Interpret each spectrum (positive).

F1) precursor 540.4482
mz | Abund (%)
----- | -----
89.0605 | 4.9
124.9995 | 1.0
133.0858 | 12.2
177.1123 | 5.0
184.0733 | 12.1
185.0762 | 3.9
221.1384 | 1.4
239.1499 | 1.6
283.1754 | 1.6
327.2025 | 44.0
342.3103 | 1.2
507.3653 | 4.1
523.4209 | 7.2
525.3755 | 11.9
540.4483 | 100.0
Ion C28H62NO8+, likely [M+NH4]+ of C28H58O8; structure open. Confidence 0.84. Retention 2.4 min.
Structure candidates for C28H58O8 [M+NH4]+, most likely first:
  0.26 CCCCCCCCCCCCCCOCCOCCOCCOCCOCCOCCOCCO
  0.06 CCCCCCCCCCCCC(C)OCCOCCOCCOCCOCCOCCOCCO (in silico)
  0.68 not listed
Fragment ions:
  184.0733: C9H12O4+•
  327.2025: C14H31O8+
  523.4209: C28H59O8+ (loss of NH3)
  540.4483: precursor

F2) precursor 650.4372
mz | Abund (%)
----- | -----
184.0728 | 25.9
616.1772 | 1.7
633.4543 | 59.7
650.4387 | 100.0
Best ion formula, uncertain: C33H65NO9P+. Retention 2.3 min.

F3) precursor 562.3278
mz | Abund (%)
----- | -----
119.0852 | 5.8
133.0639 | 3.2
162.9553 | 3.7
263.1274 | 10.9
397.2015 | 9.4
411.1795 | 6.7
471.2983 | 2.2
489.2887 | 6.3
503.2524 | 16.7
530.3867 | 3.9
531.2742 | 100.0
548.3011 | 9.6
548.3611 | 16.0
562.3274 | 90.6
Mass differences fit C3H9N to 503.2524. Low-mass fragments fit 119.0852 C9H11+. Formula: undetermined. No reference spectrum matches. Retention 2.3 min.

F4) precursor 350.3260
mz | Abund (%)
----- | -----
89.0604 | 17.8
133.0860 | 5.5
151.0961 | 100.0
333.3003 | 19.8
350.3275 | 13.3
Tentatively 2-[2-(2-tridecoxyethoxy)ethoxy]ethanol, CCCCCCCCCCCCCOCCOCCOCCO or a related isomer (C19H40O4, [M+NH4]+). Likely class: Organooxygen compounds. Confidence 0.51. Retention 2.3 min.
Structure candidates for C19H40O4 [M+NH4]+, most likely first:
  0.51 2-[2-(2-tridecoxyethoxy)ethoxy]ethanol, CCCCCCCCCCCCCOCCOCCOCCO
  0.49 not listed
Fragment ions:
  151.0961: C6H15O4+ (loss of C13H29N)
  333.3003: C19H41O4+ (loss of NH3)
  350.3275: precursor

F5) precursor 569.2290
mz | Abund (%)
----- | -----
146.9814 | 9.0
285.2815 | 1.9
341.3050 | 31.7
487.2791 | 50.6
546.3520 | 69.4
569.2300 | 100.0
Best ion formula, uncertain: C33H38KO6+. This ion alone may not settle the call. Much of the strong signal is not assigned to this ion. Retention 2.2 min.

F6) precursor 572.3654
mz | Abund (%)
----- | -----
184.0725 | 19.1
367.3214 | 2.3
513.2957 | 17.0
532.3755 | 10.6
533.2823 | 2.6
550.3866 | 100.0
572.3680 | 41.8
Composition C28H56NNaO7P+; not identified further. Much of the strong signal is not assigned to this ion. Retention 2.6 min.

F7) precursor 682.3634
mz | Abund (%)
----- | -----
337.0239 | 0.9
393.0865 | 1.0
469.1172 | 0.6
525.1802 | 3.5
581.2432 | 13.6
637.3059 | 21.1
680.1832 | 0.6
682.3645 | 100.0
Mass differences fit C2H7N to 637.3059. Tentative formulas, best first: C31H56NO15+ 0.31. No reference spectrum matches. Retention 2.6 min.

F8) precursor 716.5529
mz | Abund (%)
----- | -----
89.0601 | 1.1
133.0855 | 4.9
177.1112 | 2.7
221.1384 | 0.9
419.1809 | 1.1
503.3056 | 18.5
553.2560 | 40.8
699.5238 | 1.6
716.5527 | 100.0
Ion C36H78NO12+, likely [M+NH4]+ of C36H74O12; structure open. Retention 2.2 min.

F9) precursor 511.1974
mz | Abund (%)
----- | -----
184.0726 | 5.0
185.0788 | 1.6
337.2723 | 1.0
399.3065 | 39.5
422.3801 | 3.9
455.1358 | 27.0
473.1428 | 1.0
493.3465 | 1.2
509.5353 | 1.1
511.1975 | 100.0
Best ion formula, uncertain: C23H38NaO7P2+. This ion alone may not settle the call. Retention 2.2 min.

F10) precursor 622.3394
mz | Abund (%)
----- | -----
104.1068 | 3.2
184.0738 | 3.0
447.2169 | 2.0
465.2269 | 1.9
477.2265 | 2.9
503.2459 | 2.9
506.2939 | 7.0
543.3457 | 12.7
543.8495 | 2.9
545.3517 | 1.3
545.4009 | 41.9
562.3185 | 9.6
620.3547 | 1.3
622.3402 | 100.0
Mass differences fit C2H4O2 to 562.3185. Low-mass fragments fit 104.1068 C5H14NO+. Formula: undetermined. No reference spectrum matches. Retention 2.4 min.

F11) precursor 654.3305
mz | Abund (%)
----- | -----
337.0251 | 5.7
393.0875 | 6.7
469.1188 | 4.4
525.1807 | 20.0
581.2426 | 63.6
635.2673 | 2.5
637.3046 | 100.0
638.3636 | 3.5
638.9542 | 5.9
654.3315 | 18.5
Tentatively CC(C)(C)c1ccc(OP2(=O)OCC3(CO2)COP(=O)(Oc2ccc(C(C)(C)C)cc2C(C)(C)C)OC3)c(C(C)(C)C)c1 (C33H50O8P2, [M+NH4]+). Confidence 0.63. Retention 2.6 min.
Structure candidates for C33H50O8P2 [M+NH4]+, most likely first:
  0.63 CC(C)(C)c1ccc(OP2(=O)OCC3(CO2)COP(=O)(Oc2ccc(C(C)(C)C)cc2C(C)(C)C)OC3)c(C(C)(C)C)c1
  0.37 not listed
Fragment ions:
  393.0875: C15H23O8P2+
  469.1188: C21H27O8P2+ (loss of C12H27N)
  525.1807: C25H35O8P2+ (loss of C8H19N)
  581.2426: C29H43O8P2+ (loss of C4H11N)
  637.3046: C33H51O8P2+ (loss of NH3)
  654.3315: precursor

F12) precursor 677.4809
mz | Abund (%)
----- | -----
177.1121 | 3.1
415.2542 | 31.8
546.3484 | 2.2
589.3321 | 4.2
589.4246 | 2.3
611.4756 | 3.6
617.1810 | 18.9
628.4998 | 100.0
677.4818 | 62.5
Best ion formula, uncertain: C34H70NaO11+. This ion alone may not settle the call. Much of the strong signal is not assigned to this ion. Retention 2.3 min.

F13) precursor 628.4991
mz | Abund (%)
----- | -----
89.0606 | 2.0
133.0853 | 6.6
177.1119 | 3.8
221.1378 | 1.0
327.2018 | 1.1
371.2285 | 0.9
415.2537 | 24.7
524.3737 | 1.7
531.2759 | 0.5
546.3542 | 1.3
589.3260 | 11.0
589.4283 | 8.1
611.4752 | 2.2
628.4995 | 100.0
Tentatively CCCCCCCCCCCCCCOCCOCCOCCOCCOCCOCCOCCOCCOCCO or a related isomer (C32H66O10, [M+NH4]+). Likely class: Organooxygen compounds. Confidence 0.51. Retention 2.3 min.
Structure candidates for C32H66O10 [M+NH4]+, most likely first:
  0.36 CCCCCCCCCCCCCCOCCOCCOCCOCCOCCOCCOCCOCCOCCO
  0.04 CCCCCCCCCCCCC(C)OCCOCCOCCOCCOCCOCCOCCOCCOCCO (in silico)
  0.60 not listed
Fragment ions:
  89.0606: C4H9O2+
  133.0853: C6H13O3+
  177.1119: C8H17O4+
  221.1378: C10H21O5+
  327.2018: C14H31O8+
  415.2537: C18H39O10+
  611.4752: C32H67O10+ (loss of NH3)
  628.4995: precursor

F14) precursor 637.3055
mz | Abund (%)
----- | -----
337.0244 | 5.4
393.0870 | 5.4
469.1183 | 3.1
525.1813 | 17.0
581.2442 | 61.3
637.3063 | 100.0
Best ion formula, uncertain: C33H51O8P2+. This ion alone may not settle the call. Confidence 0.76. Retention 2.6 min.
Fragment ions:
  393.0870: C15H23O8P2+
  469.1183: C21H27O8P2+ (loss of C12H24)
  525.1813: C25H35O8P2+ (loss of C8H16)
  581.2442: C29H43O8P2+ (loss of C4H8)
  637.3063: precursor

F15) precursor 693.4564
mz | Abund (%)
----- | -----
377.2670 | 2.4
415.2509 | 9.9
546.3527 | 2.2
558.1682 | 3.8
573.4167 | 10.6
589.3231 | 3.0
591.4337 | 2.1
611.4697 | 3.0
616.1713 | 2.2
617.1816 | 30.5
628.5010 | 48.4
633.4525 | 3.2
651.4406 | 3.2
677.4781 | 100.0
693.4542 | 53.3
Best ion formula, uncertain: C34H70KO11+. This ion alone may not settle the call. Much of the strong signal is not assigned to this ion. Retention 2.3 min.

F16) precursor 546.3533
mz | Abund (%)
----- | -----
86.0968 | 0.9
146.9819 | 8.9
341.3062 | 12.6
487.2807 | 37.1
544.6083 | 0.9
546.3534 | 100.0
Likely the lipid LPC 18:0 (C26H54NO7P, [M+Na]+). Confidence 0.74. Retention 2.2 min.
Fragment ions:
  146.9819: C2H5NaO4P+
  341.3062: C21H41O3+
  487.2807: C23H45NaO7P+ (loss of C3H9N)
  546.3534: precursor

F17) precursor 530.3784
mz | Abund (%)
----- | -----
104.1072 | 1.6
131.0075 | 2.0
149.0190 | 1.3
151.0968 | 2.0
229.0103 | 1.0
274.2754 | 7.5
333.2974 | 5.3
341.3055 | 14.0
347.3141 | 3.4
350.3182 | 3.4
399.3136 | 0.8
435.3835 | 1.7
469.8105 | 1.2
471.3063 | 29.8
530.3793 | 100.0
Mass differences fit C3H9N to 471.3063. Low-mass fragments fit 104.1072 C5H14NO+. Formula: undetermined. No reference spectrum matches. Retention 2.3 min.

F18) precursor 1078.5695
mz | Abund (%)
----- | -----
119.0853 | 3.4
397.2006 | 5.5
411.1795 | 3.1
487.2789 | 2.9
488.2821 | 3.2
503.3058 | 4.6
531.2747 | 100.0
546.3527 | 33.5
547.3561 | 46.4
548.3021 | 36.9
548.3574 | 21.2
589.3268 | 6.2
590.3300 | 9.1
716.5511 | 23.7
Best ion formula, uncertain: C66H80NO12+. This ion alone may not settle the call. Much of the strong signal is not assigned to this ion. Retention 2.2 min.

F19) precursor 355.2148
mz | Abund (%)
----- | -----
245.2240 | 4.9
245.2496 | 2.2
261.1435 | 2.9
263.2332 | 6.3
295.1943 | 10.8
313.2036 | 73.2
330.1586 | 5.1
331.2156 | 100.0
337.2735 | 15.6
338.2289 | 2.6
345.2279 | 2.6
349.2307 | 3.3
Mass differences fit C2H2O to 313.2036, C2H4O2 to 295.1943. Formula: undetermined. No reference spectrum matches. Retention 2.2 min.

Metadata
Organism: Mus musculus
Run details: treatment: maternal Western diet plus BPA; time: 10 months; material: plasma
Title: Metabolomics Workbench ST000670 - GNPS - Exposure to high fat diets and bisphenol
